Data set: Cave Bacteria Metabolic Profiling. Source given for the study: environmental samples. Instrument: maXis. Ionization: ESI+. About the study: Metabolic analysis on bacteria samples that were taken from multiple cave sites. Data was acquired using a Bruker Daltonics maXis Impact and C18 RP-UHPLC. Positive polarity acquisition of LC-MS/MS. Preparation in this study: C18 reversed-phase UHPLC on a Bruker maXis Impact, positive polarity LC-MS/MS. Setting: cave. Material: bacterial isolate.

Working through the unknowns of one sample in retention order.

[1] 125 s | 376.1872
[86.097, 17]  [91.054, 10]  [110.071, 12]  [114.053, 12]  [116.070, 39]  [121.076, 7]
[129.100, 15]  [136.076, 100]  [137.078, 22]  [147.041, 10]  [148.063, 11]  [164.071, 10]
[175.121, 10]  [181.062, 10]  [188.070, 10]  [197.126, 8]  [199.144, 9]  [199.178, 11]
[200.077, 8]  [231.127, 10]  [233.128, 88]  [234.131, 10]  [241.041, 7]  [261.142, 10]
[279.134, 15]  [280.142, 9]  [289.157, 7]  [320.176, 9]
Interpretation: Tentatively Pro-Tyr-Pro, O=C(NC(Cc1ccc(O)cc1)C(=O)N1CCCC1C(=O)O)C1CCCN1 or a related isomer (C19H25N3O5, [M+H]+). A better scan would help confirm this. Estimated probability 0.57.
Possible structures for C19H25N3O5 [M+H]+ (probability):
  Pro-Tyr-Pro, O=C(NC(Cc1ccc(O)cc1)C(=O)N1CCCC1C(=O)O)C1CCCN1 (57%)
  Tyr-Pro-Pro, NC(Cc1ccc(O)cc1)C(=O)N1CCCC1C(=O)N1CCCC1C(=O)O (7%)
  other (36%)
Peak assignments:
  86.097 C5H12N+
  91.054 C7H7+
  110.071 C5H8N3+
  114.053 C5H8NO2+
  116.070 C5H10NO2+
  121.076 C7H9N2+
  136.076 C8H10NO+
  147.041 C4H7N2O4+
  164.071 C9H10NO2+
  181.062 C8H9N2O3+
  188.070 C11H10NO2+
  199.144 C10H19N2O2+
  233.128 C13H17N2O2+
  261.142 C11H21N2O5+
  279.134 C14H19N2O4+ (loss of C5H7NO)
  289.157 C16H21N2O3+ (loss of C3H5NO2)

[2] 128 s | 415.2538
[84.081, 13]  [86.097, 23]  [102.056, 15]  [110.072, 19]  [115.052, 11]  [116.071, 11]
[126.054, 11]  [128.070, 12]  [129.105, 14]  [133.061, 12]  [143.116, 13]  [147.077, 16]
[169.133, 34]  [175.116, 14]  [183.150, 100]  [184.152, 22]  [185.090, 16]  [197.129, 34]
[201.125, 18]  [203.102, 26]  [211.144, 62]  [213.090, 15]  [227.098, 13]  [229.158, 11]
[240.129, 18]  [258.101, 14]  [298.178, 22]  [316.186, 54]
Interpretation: Ion C19H35N4O6+, likely [M+H]+ of C19H34N4O6; structure open. A better scan would help confirm this. Estimated probability 0.82.
Peak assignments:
  84.081 C5H10N+
  86.097 C5H12N+
  102.056 C4H8NO2+
  110.072 C5H8N3+
  115.052 C4H7N2O2+
  116.071 C5H10NO2+
  128.070 C6H10NO2+
  133.061 C4H9N2O3+
  147.077 C5H11N2O3+
  169.133 C9H17N2O+
  183.150 C10H19N2O+
  197.129 C10H17N2O2+
  203.102 C8H15N2O4+
  211.144 C11H19N2O2+
  213.090 C14H13O2+
  227.098 C5H15N4O6+
  229.158 C16H21O+
  298.178 C14H24N3O4+
  316.186 C14H26N3O5+ (loss of C5H9NO)

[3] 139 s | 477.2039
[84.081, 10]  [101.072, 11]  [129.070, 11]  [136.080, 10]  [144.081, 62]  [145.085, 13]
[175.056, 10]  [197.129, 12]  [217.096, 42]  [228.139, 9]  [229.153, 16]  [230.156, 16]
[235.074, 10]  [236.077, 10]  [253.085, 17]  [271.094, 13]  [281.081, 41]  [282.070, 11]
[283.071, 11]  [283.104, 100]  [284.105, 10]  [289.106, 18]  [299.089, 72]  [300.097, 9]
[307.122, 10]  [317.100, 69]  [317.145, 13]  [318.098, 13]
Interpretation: By mass alone: 101.072 C4H9N2O+, 84.081 C5H10N+.

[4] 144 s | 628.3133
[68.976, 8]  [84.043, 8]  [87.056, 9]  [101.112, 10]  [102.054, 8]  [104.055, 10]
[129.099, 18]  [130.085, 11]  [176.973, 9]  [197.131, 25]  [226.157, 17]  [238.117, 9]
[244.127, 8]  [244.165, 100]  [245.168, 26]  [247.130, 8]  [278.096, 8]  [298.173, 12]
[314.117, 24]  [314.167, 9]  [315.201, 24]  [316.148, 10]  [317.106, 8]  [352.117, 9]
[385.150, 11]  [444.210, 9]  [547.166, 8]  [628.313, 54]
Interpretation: Ion C27H46N7O8S+, likely [M+H]+ of C27H45N7O8S; structure open. Class: Polypeptides. A better scan would help confirm this. Estimated probability 0.88.
Possible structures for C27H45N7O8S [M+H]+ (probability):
  CSCCC(NC(=O)C(C)NC(=O)C1CCC(=O)N1)C(=O)NC(C)C(=O)N1CCCC1C(=O)NC(CCCCN)C(=O)O (in silico) (16%)
  other (84%)
Peak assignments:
  87.056 C3H7N2O+
  104.055 C4H10NS+
  244.165 C11H22N3O3+
  628.313 C27H46N7O8S+ precursor

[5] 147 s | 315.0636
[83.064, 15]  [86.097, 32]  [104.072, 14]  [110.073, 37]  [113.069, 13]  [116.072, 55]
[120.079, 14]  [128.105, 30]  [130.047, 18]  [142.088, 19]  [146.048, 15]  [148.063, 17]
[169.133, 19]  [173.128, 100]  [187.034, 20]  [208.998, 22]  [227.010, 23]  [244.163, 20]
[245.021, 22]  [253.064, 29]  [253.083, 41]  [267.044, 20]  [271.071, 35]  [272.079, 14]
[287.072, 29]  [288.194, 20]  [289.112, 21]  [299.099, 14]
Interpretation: By mass alone: 116.072 C5H10NO2+, 104.072 C4H10NO2+, 86.097 C5H12N+. Possible markers: 86.097 (leucine or isoleucine immonium).

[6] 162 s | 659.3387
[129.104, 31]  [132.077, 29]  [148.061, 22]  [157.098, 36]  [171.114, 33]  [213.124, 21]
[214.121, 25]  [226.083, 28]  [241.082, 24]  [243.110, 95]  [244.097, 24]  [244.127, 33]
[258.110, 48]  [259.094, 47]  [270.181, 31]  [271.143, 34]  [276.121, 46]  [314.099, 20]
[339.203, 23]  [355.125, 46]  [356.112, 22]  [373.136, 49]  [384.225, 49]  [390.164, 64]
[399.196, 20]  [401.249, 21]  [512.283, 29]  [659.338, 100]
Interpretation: Ion C27H47N8O11+, likely [M+H]+ of C27H46N8O11; structure open. Estimated probability 0.86.
Possible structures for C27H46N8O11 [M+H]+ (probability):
  CCC(C)C(N)C(=O)NCC(=O)NC(C(=O)NC(CC(N)=O)C(=O)NC(CCC(N)=O)C(=O)NC(CCC(=O)O)C(=O)O)C(C)C (in silico) (16%)
  other (84%)
Peak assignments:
  129.104 C6H13N2O+
  132.077 C4H10N3O2+
  157.098 C7H13N2O2+
  171.114 C8H15N2O2+
  213.124 C10H17N2O3+
  270.181 C13H24N3O3+
  659.338 C27H47N8O11+ precursor

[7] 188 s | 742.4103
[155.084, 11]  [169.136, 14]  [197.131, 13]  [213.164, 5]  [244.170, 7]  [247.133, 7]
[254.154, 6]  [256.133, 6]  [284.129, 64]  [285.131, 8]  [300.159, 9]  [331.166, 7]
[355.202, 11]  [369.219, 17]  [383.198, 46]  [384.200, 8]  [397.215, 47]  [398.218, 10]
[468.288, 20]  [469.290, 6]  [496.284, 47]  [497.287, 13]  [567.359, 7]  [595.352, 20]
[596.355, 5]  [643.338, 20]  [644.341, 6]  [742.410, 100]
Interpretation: Ranked ion formulas (unconfirmed): C41H60NO11+, score 0.23; C36H60N3O13+, score 0.18.

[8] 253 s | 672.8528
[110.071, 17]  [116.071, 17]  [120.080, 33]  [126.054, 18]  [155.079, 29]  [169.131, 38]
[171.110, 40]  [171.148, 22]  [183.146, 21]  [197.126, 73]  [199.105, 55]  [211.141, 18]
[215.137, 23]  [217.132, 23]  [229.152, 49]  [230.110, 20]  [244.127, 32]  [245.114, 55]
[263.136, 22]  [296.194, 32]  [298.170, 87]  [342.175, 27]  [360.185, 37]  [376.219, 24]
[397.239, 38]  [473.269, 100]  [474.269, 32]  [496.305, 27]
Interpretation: By mass alone: 116.071 C5H10NO2+.
